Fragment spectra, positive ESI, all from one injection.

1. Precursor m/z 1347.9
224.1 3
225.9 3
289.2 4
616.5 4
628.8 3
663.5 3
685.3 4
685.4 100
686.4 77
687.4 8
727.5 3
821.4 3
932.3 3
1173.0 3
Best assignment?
Tentative composition C84H126NaO8P2+. Another ion of the same compound would help confirm this. RT 12.2 min.

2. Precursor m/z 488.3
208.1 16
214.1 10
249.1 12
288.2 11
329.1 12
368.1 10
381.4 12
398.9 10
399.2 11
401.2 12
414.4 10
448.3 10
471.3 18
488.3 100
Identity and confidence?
Tentative composition C26H43NNaO6+. This scan alone may not settle the call. RT 3.0 min.

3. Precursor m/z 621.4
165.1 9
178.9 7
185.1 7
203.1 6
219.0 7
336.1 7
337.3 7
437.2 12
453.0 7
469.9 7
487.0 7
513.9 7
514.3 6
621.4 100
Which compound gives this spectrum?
Tentative composition C36H54NaO7+. Another ion of the same compound would help confirm this. RT 3.9 min.

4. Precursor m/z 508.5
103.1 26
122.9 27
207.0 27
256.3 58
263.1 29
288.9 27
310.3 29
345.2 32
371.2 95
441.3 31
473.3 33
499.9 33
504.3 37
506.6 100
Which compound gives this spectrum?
Tentative composition C34H70NO+. This scan alone may not settle the call. RT 11.5 min.

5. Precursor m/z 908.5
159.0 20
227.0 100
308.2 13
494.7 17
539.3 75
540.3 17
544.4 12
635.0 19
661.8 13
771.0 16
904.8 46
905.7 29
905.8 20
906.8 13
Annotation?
Tentative composition C55H71N3NaO7+. Another ion of the same compound would help confirm this. (p = 0.77). RT 11.2 min.

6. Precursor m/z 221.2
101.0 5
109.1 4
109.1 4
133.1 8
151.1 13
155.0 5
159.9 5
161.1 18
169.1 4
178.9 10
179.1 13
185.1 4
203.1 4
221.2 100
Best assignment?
Tentative composition C14H21O2+. RT 3.9 min.

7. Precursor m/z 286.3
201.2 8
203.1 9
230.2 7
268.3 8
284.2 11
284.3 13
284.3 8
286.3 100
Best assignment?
The ion is C18H40NO+. This scan alone may not settle the call. RT 10.0 min.

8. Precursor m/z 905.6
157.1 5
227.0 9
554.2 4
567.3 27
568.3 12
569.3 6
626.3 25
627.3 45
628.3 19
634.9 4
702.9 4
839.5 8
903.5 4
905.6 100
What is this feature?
Tentative composition C55H75N4O7+. The selected precursor is its M+2 isotope peak. (p = 0.54). RT 9.6 min.

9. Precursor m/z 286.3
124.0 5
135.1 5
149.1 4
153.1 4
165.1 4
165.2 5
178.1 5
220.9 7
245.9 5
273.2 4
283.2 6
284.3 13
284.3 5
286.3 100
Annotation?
Tentative composition C18H40NO+. This scan alone may not settle the call. RT 8.4 min.

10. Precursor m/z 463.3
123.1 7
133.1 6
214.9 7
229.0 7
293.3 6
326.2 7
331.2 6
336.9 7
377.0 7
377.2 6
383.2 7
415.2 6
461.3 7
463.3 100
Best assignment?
Tentative composition C25H44NaO6+. Another ion of the same compound would help confirm this. RT 6.5 min.

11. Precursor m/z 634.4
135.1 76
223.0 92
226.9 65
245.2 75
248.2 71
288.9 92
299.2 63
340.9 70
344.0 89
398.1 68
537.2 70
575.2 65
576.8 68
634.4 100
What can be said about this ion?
Tentative composition C33H64NO10+. This scan alone may not settle the call. RT 6.4 min.

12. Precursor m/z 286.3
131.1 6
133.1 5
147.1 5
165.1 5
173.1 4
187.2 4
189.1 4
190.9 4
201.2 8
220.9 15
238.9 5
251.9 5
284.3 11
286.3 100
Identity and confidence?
Tentative composition C18H40NO+. This scan alone may not settle the call. RT 8.9 min.

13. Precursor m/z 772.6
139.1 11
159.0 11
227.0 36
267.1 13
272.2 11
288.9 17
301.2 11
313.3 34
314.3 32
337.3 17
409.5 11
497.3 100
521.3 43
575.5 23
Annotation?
Tentative composition C43H83NO8P+. RT 9.3 min.

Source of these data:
Species: Cyanobacteria
MS platform: maXis
Preparation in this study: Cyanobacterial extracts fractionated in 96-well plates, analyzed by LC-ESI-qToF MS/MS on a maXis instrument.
Method: LC-ESI-qToF MS/MS, maXis
Title: Cyanobacteria
MassIVE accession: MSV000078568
